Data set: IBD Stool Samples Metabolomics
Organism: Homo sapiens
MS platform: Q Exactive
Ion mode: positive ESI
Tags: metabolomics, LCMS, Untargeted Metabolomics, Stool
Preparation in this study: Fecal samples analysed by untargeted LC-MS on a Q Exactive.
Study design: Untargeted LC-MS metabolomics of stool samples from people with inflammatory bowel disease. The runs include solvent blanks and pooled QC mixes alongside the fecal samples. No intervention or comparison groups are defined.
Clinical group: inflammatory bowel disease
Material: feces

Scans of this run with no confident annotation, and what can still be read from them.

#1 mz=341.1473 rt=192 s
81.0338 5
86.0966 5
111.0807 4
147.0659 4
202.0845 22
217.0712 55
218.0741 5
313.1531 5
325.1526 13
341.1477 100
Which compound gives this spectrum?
Ion formula probably C17H22N2NaO4+. This scan alone may not settle the call. (p = 0.81)

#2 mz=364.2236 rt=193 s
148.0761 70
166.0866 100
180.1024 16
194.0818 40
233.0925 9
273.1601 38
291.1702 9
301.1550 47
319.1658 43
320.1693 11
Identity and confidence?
Neutral losses: C2H7N to 319.1658, C3H9NO2 to 273.1601. Ion formula probably C19H30N3O4+. Another ion of the same compound would help confirm this. (p = 0.89)

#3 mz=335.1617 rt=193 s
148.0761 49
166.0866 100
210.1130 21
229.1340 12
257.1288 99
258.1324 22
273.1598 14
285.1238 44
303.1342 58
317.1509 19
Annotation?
Neutral losses: H2O to 317.1509. Ion formula probably C17H23N2O5+. This scan alone may not settle the call. (p = 0.66)

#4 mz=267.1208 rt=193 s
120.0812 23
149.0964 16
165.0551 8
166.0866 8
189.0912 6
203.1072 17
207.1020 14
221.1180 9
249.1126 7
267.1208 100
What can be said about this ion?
Low-mass fragments fit 120.0812 C8H10N+. Formula: undetermined. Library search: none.

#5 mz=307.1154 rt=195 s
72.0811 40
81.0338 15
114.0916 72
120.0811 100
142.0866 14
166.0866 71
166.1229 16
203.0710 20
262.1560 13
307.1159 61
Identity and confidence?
Low-mass fragments fit 120.0811 C8H10N+, 114.0916 C6H12NO+, 72.0811 C4H10N+. Formula: undetermined. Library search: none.

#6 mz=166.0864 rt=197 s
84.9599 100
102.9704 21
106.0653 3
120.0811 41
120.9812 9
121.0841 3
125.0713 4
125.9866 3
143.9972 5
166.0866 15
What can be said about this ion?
Neutral losses: CH2O2 to 120.0811. Ion formula C9H12NO2+; adduct and structure open. Some main peaks are unassigned, so the spectrum may be mixed.

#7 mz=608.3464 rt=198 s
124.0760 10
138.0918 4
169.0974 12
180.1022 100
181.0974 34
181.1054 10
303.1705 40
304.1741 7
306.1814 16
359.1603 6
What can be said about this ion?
Low-mass fragments fit 169.0974 C8H13N2O2+, 124.0760 C7H10NO+. Formula: undetermined. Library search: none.

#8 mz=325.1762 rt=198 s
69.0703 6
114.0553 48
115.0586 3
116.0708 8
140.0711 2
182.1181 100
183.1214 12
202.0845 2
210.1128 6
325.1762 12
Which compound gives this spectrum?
Ranked ion formulas (unconfirmed): C16H25N2O5+ 0.85. The first would be C16H24N2O5 as [M+H]+. Under C16H25N2O5+: peaks explained: 210.1128 C11H16NO3+, 182.1181 C10H16NO2+, 116.0708 C5H10NO2+, 114.0553 C5H8NO2+, 69.0703 C5H9+. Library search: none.

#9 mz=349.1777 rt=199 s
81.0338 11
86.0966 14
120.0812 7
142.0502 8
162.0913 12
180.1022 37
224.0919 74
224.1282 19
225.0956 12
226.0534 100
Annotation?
Ion formula probably C18H25N2O5+. This scan alone may not settle the call. (p = 0.79)

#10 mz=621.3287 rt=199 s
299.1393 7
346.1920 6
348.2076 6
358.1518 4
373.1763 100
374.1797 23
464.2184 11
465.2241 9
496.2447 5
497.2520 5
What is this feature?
Peaks explained: 464.2184 C26H30N3O5+, 373.1763 C20H25N2O5+, 299.1393 C17H19N2O3+. Ion formula probably C34H45N4O7+. (p = 0.74)

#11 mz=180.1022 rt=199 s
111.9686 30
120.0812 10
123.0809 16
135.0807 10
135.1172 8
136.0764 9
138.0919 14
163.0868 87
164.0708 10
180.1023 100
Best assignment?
Neutral losses: C2H2O to 138.0919, CH3NO to 135.0807, C2H4O2 to 120.0812. Peaks explained: 138.0919 C8H12NO+, 123.0809 C8H11O+. C10H14NO2+; most likely C10H13NO2 as [M+H]+. No structure assigned.

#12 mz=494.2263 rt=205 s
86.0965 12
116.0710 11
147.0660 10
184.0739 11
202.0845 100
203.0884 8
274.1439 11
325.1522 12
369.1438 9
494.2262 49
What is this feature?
Low-mass fragments fit 116.0710 C5H10NO2+, 86.0965 C5H12N+. Ranked ion formulas (unconfirmed): C25H33N3NaO6+ 0.11. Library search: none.

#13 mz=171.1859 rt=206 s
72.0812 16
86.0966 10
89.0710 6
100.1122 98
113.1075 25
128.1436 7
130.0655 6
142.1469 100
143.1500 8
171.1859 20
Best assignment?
C10H23N2+; most likely C10H22N2 as [M+H]+. No structure assigned. (p = 0.88).
Candidates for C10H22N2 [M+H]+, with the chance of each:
- N,N,N',N'-tetraethylethene-1,2-diamine, CCN(C=CN(CC)CC)CC (17%)
- something else (83%)

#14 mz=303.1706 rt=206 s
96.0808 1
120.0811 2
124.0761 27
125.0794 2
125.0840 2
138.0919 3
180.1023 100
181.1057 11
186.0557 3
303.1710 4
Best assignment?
Main product ions: 180.1023 C10H14NO2+, 124.0761 C7H10NO+. Ion formula probably C17H23N2O3+. (p = 0.53)

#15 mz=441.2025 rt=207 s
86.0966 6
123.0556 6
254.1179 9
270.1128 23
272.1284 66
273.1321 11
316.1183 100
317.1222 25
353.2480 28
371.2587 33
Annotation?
[M+H]+ of C24H28N2O6; probably Diferuloyl putrescine, COc1cc(C=CC(=O)NCCCCNC(=O)C=Cc2ccc(O)c(OC)c2)ccc1O or a near isomer. Likely class: Cinnamic acids and derivatives. This scan alone may not settle the call. (p = 0.74).
Candidates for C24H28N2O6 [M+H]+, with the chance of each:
- Diferuloyl putrescine, COc1cc(C=CC(=O)NCCCCNC(=O)C=Cc2ccc(O)c(OC)c2)ccc1O (44%)
- COc1cc(C=CC(=O)NCCC(O)CCNC(=O)C=Cc2ccc(O)cc2)ccc1O (12%)
- COc1cc(C=CC(=O)N(CCCCN)C(=O)C=Cc2ccc(O)c(OC)c2)ccc1O (7%)
- something else (37%)

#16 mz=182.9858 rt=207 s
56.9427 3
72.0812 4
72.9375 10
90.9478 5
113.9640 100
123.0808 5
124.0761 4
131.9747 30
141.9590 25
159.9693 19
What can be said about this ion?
Reads as inorganic or metal-containing ion. (p = 0.80)

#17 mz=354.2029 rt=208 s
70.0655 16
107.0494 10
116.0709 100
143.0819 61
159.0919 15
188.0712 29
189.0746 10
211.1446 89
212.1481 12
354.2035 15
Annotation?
Ion formula probably C17H28N3O5+. This spectrum alone may not be enough to confirm it. (p = 0.69).
Candidates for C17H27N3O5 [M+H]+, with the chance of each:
- O=C(O)CCCCCCCCCC(=O)NC(Cc1cnc[nH]1)C(=O)O (in silico) (11%)
- something else (89%)

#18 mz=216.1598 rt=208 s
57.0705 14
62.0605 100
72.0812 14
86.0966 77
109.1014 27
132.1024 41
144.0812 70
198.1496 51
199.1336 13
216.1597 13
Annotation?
Neutral losses: NH3 to 199.1336, H2O to 198.1496. C11H22NO3+; most likely C11H21NO3 as [M+H]+. No structure assigned. This scan alone may not settle the call. (p = 0.85)

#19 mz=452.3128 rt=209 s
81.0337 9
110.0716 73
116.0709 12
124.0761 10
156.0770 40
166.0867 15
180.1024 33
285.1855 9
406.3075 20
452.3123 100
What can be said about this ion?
Neutral losses: CH2O2 to 406.3075. Fragment formulas: 406.3075 C23H40N3O3+, 180.1024 C10H14NO2+, 156.0770 C6H10N3O2+, 110.0716 C5H8N3+. C24H42N3O5+; most likely C24H41N3O5 as [M+H]+. No structure assigned. (p = 0.76).
Candidates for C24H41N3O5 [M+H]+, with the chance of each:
- O=C(O)CCCCCCCCCCCCCCCCC(=O)NC(Cc1cnc[nH]1)C(=O)O (in silico) (12%)
- O=C(CCCCCCCC1OC1CCCCCCCCO)NC(Cc1cnc[nH]1)C(=O)O (in silico) (7%)
- something else (81%)

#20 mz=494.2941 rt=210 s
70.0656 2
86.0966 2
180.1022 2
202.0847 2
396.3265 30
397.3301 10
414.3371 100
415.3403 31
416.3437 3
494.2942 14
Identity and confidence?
Neutral losses: SO3 to 414.3371. Fragment formulas: 414.3371 C27H44NO2+, 396.3265 C27H42NO+. C27H44NO5S+; most likely C27H43NO5S as [M+H]+. No structure assigned. (p = 0.81)

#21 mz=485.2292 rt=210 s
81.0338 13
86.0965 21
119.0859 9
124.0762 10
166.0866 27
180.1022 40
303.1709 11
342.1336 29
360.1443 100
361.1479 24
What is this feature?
Ion formula probably C25H30N6NaO3+. This scan alone may not settle the call. (p = 0.56)

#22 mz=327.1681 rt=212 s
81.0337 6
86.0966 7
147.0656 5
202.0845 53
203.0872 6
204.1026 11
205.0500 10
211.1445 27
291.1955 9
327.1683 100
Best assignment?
Fragments: 211.1445 C11H19N2O2+, 204.1026 C12H14NO2+, 202.0845 C10H13NNaO2+. C17H24N2NaO3+; most likely C17H24N2O3 as [M+Na]+. No structure assigned. (p = 0.80)

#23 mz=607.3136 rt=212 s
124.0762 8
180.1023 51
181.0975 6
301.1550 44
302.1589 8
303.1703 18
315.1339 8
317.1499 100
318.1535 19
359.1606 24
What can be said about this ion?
Peaks explained: 317.1499 C17H21N2O4+, 180.1023 C10H14NO2+. C33H43N4O7+; most likely C33H42N4O7 as [M+H]+. No structure assigned. Likely class: Tetrapyrroles and derivatives. (p = 0.74)

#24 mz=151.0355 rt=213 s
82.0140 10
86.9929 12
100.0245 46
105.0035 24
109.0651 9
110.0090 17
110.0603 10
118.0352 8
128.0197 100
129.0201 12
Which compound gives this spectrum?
Likely magnesium adduct ion: MgC5H7N2O2+. (p = 0.79)

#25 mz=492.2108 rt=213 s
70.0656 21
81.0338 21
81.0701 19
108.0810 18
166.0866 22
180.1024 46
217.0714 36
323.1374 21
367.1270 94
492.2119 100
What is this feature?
Fragments: 367.1270 C18H20N2NaO5+, 217.0714 C9H13O6+, 180.1024 C10H14NO2+, 166.0866 C9H12NO2+. Ion formula probably C25H31N3NaO6+. (p = 0.54)

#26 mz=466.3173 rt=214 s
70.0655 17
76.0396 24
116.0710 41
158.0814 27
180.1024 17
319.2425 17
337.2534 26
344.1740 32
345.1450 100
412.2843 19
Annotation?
Fragment formulas: 412.2843 C26H38NO3+, 337.2534 C24H33O+, 158.0814 C7H12NO3+. Ion formula probably C26H44NO6+. Likely class: Steroids and steroid derivatives. (p = 0.83)

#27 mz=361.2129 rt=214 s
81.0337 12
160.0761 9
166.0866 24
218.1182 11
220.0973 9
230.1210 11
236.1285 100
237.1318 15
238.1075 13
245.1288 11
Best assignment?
Low-mass fragments fit 81.0337 C5H5O+. Ranked ion formulas (unconfirmed): C20H29N2O4+ 0.36. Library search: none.

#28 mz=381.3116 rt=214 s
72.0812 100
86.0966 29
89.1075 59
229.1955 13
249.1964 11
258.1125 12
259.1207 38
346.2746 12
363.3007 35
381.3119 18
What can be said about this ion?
Neutral losses: H2O to 363.3007, H2O + NH3 to 346.2746. Fragments: 363.3007 C22H39N2O2+, 89.1075 C4H13N2+, 72.0812 C4H10N+. C22H41N2O3+; most likely C22H40N2O3 as [M+H]+. No structure assigned. (p = 0.78)

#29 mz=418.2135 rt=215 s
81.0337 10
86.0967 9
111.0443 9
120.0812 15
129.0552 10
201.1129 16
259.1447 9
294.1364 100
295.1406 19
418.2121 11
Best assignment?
Low-mass fragments fit 129.0552 C6H9O3+, 120.0812 C8H10N+, 81.0337 C5H5O+. Ranked ion formulas (unconfirmed): C25H28N3O3+ 0.08. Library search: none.

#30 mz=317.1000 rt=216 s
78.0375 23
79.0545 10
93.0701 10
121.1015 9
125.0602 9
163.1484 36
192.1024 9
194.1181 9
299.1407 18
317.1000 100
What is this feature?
Ion formula C15H18NaO6+; adduct and structure open. Another ion of the same compound would help confirm this.

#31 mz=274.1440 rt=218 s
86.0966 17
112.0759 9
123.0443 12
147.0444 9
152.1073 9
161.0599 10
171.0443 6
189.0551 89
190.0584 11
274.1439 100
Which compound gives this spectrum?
Tentatively O=C(C=CC=Cc1ccc(O)c(O)c1)N1CCCCC1 (C16H19NO3, [M+H]+). Likely class: Piperidines. (p = 0.66).
Candidates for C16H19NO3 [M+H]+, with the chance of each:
- O=C(C=CC=Cc1ccc(O)c(O)c1)N1CCCCC1 (66%)
- something else (34%)

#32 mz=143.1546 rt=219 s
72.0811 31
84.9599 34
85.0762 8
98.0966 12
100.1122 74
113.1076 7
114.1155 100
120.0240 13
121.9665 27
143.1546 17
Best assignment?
Neutral losses: C2H7N to 98.0966. Fragments: 100.1122 C6H14N+, 72.0811 C4H10N+. C8H19N2+; most likely C8H18N2 as [M+H]+. No structure assigned. (p = 0.83)

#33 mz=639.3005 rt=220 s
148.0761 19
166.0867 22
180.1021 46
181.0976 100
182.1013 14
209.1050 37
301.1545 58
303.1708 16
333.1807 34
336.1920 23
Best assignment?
Formula: undetermined. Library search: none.

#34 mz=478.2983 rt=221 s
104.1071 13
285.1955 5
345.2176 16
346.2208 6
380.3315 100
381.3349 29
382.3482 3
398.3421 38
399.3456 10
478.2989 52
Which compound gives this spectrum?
Neutral losses: SO3 to 398.3421. Fragments: 398.3421 C27H44NO+, 380.3315 C27H42N+, 104.1071 C5H14NO+. Ion formula probably C27H44NO4S+. Likely class: Steroids and steroid derivatives. (p = 0.63)
